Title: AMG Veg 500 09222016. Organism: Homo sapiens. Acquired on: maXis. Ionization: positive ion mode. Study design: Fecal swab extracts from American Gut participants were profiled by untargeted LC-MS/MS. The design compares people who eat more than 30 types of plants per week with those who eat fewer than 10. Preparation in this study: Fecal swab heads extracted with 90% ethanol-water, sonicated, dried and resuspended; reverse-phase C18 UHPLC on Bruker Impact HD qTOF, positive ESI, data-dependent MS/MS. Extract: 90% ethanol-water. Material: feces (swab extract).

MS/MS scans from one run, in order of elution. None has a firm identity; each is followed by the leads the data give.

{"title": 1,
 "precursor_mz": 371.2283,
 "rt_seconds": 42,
 "peak_list": {"89.060": [100, "C4H9O2+"],"133.088": 80,"177.113": [34, "C8H17O4+ loss of C8H18O5"],"129.056": 18,"107.071": [17, "C4H11O3+"],"147.067": 17,"87.044": [15, "C4H7O2+"],"221.144": 13,"369.165": 11,"111.044": [11, "C6H7O2+"],"196.013": 10,"316.970": 9,"228.018": 9,"355.193": 9,"103.042": 8,"105.068": 8,"163.147": 8,"266.086": 8,"305.027": 8,"217.035": 7,"213.022": 7,"284.906": 7}}
Assignment: Ion formula probably C16H35O9+.

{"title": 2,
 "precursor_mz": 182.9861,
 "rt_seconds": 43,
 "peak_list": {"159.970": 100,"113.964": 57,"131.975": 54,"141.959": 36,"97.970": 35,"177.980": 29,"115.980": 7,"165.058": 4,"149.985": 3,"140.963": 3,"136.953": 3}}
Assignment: Likely inorganic or metal-containing ion.

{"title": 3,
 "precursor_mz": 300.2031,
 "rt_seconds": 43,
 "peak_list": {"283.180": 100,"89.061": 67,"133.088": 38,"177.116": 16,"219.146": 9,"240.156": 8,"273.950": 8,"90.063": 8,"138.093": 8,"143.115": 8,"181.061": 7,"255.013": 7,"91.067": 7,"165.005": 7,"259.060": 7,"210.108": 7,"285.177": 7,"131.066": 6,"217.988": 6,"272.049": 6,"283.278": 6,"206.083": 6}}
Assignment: Ion formula probably C12H30NO7+. This scan alone may not settle the call.

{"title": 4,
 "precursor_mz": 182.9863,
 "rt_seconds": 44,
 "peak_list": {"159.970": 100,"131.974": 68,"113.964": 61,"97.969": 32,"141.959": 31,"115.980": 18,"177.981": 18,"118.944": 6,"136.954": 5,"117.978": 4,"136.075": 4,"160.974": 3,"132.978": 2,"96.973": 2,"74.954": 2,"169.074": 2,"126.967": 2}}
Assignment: Likely inorganic or metal-containing ion.

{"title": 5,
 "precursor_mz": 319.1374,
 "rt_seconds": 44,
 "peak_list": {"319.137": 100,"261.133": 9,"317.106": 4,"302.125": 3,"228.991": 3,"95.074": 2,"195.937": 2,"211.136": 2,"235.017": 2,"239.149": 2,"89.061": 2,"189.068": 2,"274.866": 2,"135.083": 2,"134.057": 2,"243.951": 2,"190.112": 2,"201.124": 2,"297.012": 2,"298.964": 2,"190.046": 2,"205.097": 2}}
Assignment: Ion formula probably C12H24NaO8+.

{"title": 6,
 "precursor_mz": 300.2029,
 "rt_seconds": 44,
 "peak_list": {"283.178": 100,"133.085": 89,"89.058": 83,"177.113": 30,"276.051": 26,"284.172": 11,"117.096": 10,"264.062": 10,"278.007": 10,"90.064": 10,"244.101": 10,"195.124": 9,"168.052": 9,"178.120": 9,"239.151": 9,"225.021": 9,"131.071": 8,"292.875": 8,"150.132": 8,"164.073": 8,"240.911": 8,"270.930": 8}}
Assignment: Ion formula probably C12H30NO7+.

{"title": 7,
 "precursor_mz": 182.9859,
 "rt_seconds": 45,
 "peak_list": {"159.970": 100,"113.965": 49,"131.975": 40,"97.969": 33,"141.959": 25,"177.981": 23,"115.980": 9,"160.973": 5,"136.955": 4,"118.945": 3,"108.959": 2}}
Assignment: Likely inorganic or metal-containing ion.

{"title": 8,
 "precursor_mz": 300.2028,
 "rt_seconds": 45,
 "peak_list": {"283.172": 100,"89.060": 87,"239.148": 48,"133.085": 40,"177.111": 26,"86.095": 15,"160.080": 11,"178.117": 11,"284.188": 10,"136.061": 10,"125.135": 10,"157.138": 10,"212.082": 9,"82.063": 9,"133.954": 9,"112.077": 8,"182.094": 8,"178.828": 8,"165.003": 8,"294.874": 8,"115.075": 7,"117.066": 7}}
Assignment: Ion formula probably C12H30NO7+.

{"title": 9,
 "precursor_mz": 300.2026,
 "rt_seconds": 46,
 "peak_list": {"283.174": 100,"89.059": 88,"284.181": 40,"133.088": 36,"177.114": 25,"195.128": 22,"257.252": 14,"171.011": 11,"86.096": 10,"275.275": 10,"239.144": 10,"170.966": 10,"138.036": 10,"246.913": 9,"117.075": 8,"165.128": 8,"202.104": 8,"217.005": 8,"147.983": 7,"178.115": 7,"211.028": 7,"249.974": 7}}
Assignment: Ion formula probably C12H30NO7+.

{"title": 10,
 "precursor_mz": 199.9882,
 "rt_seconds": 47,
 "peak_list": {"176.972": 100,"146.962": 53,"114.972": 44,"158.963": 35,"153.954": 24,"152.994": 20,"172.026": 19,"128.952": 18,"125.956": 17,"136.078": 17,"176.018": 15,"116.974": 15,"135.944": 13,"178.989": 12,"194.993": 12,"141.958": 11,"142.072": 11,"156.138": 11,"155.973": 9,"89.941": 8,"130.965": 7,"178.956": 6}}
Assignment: Likely inorganic or metal-containing ion.

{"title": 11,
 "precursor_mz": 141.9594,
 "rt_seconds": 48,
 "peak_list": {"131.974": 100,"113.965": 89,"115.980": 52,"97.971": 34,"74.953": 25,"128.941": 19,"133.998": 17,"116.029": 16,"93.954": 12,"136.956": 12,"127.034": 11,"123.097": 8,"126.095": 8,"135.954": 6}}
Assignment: Likely inorganic or metal-containing ion.

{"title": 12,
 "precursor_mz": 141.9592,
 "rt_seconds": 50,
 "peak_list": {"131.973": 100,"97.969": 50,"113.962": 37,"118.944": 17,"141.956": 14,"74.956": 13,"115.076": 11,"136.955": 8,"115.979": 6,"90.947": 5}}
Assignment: Likely inorganic or metal-containing ion.

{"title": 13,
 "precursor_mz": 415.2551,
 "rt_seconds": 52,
 "peak_list": {"133.086": [100, "C6H13O3+ (piece *CCOCCOCCO)"],"89.060": [50, "C4H9O2+ (piece *CCOCCO)"],"177.114": 20,"371.234": 12,"413.266": 12,"415.252": [9, "C18H39O10+ precursor"],"413.197": 5,"209.999": 4,"225.029": 4,"221.133": 4,"341.240": 4,"301.144": 3,"273.773": 3,"281.082": 3,"353.211": 3,"202.027": 3,"248.010": 3,"354.908": 3,"221.099": 3,"362.170": 3,"157.052": 3,"159.982": 3}}
Assignment: [M+H]+ of C18H38O10, probably Nonaethylene glycol, OCCOCCOCCOCCOCCOCCOCCOCCOCCO.
Structure candidates for C18H38O10 [M+H]+, most likely first: Nonaethylene glycol, OCCOCCOCCOCCOCCOCCOCCOCCOCCO 0.82; other 0.18

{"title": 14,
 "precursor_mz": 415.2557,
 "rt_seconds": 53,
 "peak_list": {"89.060": [100, "C4H9O2+ (piece *CCOCCO)"],"133.087": [88, "C6H13O3+ (piece *CCOCCOCCO)"],"177.114": 25,"327.211": 15,"415.260": [12, "C18H39O10+ precursor"],"236.112": 11,"413.389": 10,"299.039": 10,"342.161": 10,"331.179": 10,"393.788": 9,"88.876": 7,"242.890": 7,"295.910": 7,"316.862": 7,"176.992": 7,"413.194": 7,"84.962": 6,"155.021": 6,"261.043": 6,"272.028": 6,"310.154": 6}}
Assignment: [M+H]+ of C18H38O10, probably Nonaethylene glycol, OCCOCCOCCOCCOCCOCCOCCOCCOCCO.
Structure candidates for C18H38O10 [M+H]+, most likely first: Nonaethylene glycol, OCCOCCOCCOCCOCCOCCOCCOCCOCCO 0.82; other 0.18

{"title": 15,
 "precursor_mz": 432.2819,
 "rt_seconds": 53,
 "peak_list": {"133.086": [100, "C6H13O3+"],"89.060": [89, "C4H9O2+"],"415.254": [51, "C18H39O10+ loss of NH3"],"177.113": [45, "C8H17O4+"],"416.265": 20,"178.004": 15,"202.018": 11,"372.888": 11,"309.195": 10,"318.825": 10,"378.860": 10,"103.026": 10,"216.992": 10,"327.215": 10,"217.022": 9,"393.987": 9,"221.141": 9,"265.231": 9,"229.117": 9,"362.903": 9,"371.216": 9,"160.040": [9, "C9H6NO2+"]}}
Assignment: Ion formula probably C18H42NO10+.

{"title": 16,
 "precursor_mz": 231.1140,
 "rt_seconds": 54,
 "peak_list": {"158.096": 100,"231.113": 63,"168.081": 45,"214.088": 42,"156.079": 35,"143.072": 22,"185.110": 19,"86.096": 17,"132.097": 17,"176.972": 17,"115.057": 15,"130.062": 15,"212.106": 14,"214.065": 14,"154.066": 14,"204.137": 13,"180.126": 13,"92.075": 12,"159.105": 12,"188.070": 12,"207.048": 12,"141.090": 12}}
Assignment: Ion C13H15N2O2+, likely [M+H]+ of C13H14N2O2; structure open.

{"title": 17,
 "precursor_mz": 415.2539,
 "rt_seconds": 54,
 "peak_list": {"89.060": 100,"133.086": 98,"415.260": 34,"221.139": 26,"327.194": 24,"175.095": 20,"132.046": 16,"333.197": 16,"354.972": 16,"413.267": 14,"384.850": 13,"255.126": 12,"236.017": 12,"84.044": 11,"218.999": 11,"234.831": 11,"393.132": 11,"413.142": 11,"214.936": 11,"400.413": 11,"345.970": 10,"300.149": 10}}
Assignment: Ion formula C18H39O10+; adduct and structure open. This scan alone may not settle the call.

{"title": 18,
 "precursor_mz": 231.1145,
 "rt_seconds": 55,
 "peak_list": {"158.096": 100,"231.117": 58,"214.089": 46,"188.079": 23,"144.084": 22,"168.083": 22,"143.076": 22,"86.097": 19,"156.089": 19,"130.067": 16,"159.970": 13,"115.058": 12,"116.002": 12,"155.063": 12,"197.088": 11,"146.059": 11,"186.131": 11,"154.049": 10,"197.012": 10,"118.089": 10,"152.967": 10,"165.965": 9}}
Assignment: Losses from the precursor: NH3 to 214.089. Formula: undetermined. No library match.

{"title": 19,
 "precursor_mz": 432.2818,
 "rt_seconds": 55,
 "peak_list": {"133.086": [100, "C6H13O3+"],"415.252": 72,"89.061": [37, "C4H9O2+"],"177.115": [28, "C11H15NO+•"],"87.045": [14, "C4H7O2+"],"416.263": 11,"371.231": 9,"372.226": 8,"283.175": [8, "C12H27O7+ loss of C6H15NO3"],"289.978": 8,"179.121": 8,"183.022": 7,"224.107": 7,"197.008": 6,"95.049": [6, "C6H7O+"],"306.831": 6,"316.136": 6,"374.773": 6,"156.078": 6,"316.950": 6,"336.143": 6,"350.189": 6}}
Assignment: Ion formula probably C18H42NO10+.

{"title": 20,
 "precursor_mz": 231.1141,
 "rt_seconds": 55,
 "peak_list": {"158.098": [100, "C11H12N+ loss of C2H3NO2"],"214.087": [52, "C13H12NO2+ loss of NH3"],"143.074": [43, "C10H9N+•"],"188.073": 37,"168.086": 34,"159.104": 18,"120.083": 15,"193.126": 13,"117.981": 12,"115.050": [12, "C4H7N2O2+ loss of C9H8"],"124.040": [11, "C6H6NO2+ loss of C7H9N"],"167.083": 11,"205.129": 11,"146.091": 11,"84.044": [10, "C4H6NO+ loss of C9H9NO"],"100.076": [10, "C5H10NO+ loss of C8H5NO"],"231.116": [10, "C13H15N2O2+ precursor"],"89.941": 10,"130.066": [9, "C9H8N+ loss of C4H7NO2"],"165.962": 9,"159.973": 9,"154.071": 9}}
Assignment: Ion C13H15N2O2+, likely [M+H]+ of C13H14N2O2; structure open. This scan alone may not settle the call.
Structure candidates for C13H14N2O2 [M+H]+, most likely first: Tetrahydroharman-3-carboxylic acid, CC1NC(C(=O)O)Cc2c1[nH]c1ccccc21 0.13; other 0.87

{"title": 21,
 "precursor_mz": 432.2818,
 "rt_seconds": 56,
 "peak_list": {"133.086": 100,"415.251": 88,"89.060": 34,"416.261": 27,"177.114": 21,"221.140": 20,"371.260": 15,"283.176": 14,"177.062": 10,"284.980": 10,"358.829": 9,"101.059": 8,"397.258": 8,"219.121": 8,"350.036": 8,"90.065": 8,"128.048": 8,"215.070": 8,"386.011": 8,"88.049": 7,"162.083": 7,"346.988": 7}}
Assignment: Ion formula probably C18H42NO10+.

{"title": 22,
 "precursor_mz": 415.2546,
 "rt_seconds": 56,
 "peak_list": {"133.086": [100, "C6H13O3+ (piece *CCOCCOCCO)"],"89.059": [83, "C4H9O2+ (piece *CCOCCO)"],"177.116": 53,"413.249": 16,"111.051": 12,"87.044": [12, "C4H7O2+"],"227.020": 12,"355.333": 12,"228.013": 11,"217.989": 11,"362.068": 10,"203.018": 10,"261.886": 10,"375.285": 10,"413.211": 10,"229.155": 10,"232.013": 10,"216.125": 9,"375.030": 9,"146.059": 9,"152.035": 9,"289.056": 9}}
Assignment: [M+H]+ of C18H38O10, probably Nonaethylene glycol, OCCOCCOCCOCCOCCOCCOCCOCCOCCO.
Structure candidates for C18H38O10 [M+H]+, most likely first: Nonaethylene glycol, OCCOCCOCCOCCOCCOCCOCCOCCOCCO 0.82; COCOCOCCCOCOCCCOCOCCCOCCOCCO 0.05; other 0.13
